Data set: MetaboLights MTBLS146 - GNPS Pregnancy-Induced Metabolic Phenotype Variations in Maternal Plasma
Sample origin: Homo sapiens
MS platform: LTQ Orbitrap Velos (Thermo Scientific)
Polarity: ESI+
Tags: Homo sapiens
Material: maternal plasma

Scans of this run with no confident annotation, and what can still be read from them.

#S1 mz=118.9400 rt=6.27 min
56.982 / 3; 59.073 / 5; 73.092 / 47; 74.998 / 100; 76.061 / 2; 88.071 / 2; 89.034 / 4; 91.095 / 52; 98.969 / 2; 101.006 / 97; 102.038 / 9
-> Reads as inorganic or metal-containing ion. This scan alone may not settle the call.

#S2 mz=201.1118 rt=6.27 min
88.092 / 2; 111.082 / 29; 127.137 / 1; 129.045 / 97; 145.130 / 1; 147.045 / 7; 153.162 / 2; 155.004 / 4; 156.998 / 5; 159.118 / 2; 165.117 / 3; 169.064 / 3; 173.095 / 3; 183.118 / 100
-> Best ion formula, uncertain: C10H17O4+. This scan alone may not settle the call. Some main peaks are unassigned, so the spectrum may be mixed.

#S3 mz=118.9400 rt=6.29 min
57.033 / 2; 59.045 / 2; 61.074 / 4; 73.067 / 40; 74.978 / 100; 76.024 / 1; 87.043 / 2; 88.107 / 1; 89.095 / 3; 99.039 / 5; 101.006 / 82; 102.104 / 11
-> Reads as inorganic or metal-containing ion. This scan alone may not settle the call.

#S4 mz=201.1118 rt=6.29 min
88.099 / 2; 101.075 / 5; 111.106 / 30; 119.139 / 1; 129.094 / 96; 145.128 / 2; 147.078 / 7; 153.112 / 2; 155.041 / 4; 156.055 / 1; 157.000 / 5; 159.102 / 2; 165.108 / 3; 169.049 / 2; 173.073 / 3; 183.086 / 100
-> Best ion formula, uncertain: C10H17O4+. This scan alone may not settle the call. Some main peaks are unassigned, so the spectrum may be mixed.

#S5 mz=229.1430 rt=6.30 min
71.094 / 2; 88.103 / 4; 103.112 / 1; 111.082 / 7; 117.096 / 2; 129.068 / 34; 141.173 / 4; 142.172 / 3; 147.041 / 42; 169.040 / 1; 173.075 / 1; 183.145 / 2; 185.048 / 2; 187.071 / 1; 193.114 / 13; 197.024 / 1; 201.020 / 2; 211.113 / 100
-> Best ion formula, uncertain: C12H21O4+. This scan alone may not settle the call. Some main peaks are unassigned, so the spectrum may be mixed.

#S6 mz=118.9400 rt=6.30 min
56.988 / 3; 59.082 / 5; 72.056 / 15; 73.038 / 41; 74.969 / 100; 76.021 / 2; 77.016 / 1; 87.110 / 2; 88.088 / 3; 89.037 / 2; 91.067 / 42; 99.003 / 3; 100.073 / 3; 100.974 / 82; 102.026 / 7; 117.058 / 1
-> Reads as inorganic or metal-containing ion.

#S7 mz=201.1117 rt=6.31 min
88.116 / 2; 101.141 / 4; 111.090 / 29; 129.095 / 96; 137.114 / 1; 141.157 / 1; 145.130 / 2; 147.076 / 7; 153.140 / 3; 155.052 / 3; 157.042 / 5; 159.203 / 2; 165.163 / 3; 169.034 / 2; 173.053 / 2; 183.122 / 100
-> Best ion formula, uncertain: C10H17O4+. This scan alone may not settle the call. Some main peaks are unassigned, so the spectrum may be mixed.

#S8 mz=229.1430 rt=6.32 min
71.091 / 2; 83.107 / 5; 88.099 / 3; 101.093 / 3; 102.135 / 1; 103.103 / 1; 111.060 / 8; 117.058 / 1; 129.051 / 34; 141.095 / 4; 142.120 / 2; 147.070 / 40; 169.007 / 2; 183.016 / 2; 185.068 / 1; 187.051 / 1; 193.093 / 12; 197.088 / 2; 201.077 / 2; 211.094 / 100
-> Ion formula C12H21O4+; adduct and structure open. This scan alone may not settle the call. Some main peaks are unassigned, so the spectrum may be mixed.

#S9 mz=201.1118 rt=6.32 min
111.079 / 28 "C7H11O+ loss of C3H6O3"; 129.034 / 96; 145.168 / 2; 147.068 / 7; 153.120 / 2; 154.993 / 4; 156.144 / 1; 156.983 / 5; 159.109 / 1; 165.107 / 3; 169.073 / 3; 173.044 / 3; 183.103 / 100 "C10H15O3+ loss of H2O"; 183.952 / 1
-> Best ion formula, uncertain: C10H17O4+. This scan alone may not settle the call.

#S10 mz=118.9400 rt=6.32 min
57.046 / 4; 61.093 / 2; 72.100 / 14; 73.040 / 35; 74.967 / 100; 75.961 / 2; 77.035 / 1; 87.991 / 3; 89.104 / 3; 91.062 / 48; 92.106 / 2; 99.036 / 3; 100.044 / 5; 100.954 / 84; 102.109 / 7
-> Reads as inorganic or metal-containing ion.

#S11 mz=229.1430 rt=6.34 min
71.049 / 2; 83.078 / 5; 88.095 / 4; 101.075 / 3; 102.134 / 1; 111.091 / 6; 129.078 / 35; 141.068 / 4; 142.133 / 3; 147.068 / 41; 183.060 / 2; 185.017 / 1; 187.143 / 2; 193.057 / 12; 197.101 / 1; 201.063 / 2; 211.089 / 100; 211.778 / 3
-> Best ion formula, uncertain: C12H21O4+. This scan alone may not settle the call. Some main peaks are unassigned, so the spectrum may be mixed.

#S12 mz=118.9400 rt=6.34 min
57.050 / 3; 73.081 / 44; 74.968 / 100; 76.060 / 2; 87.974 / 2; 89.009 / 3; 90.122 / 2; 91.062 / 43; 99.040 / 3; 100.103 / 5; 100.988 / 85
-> Reads as inorganic or metal-containing ion. This scan alone may not settle the call.

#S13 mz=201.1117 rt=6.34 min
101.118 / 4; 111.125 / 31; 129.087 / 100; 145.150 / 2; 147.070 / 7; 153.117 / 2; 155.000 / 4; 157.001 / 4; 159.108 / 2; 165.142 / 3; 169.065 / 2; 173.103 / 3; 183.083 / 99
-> Best ion formula, uncertain: C10H17O4+. This scan alone may not settle the call. Some main peaks are unassigned, so the spectrum may be mixed.

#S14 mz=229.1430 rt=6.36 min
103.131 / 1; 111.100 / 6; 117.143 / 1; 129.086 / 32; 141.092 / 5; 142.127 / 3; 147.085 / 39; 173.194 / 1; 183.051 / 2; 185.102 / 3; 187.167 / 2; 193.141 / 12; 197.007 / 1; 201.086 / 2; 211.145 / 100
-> Best ion formula, uncertain: C12H21O4+. This scan alone may not settle the call. Some main peaks are unassigned, so the spectrum may be mixed.

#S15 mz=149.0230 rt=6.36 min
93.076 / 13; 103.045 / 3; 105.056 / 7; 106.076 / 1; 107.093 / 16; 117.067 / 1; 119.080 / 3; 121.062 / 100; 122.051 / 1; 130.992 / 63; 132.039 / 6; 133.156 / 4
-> Best ion formula, uncertain: C8H5O3+. This scan alone may not settle the call. Some main peaks are unassigned, so the spectrum may be mixed.
